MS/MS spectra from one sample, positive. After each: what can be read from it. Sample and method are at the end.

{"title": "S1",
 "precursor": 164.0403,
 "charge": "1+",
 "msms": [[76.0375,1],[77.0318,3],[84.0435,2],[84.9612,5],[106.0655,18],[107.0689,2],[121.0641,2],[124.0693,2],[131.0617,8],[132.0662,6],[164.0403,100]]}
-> By mass alone: 132.0662 C5H10NO3+. Retention 589 s.

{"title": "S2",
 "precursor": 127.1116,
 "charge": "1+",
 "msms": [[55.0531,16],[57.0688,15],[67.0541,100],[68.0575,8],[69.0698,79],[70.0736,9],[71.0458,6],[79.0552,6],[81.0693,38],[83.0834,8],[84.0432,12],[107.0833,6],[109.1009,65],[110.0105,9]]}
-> Precursor loses H2O to 109.1009, C2H6O to 81.0693. By mass alone: 109.1009 C8H13+, 81.0693 C6H9+, 69.0698 C5H9+, 67.0541 C5H7+. Retention 597 s.

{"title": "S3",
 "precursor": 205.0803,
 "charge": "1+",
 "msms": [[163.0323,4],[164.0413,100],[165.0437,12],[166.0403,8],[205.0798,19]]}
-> The ion is C11H13N2S+. This scan alone may not settle the call. Retention 585 s.

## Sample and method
Source: Homo sapiens
Mass spectrometer: 6545 Q-TOF LC/MS
Run details: material: lung cancer cell lysate; dose: 10 uM; strain: A549; time: 48 hours; treatment: DRB18
Dataset: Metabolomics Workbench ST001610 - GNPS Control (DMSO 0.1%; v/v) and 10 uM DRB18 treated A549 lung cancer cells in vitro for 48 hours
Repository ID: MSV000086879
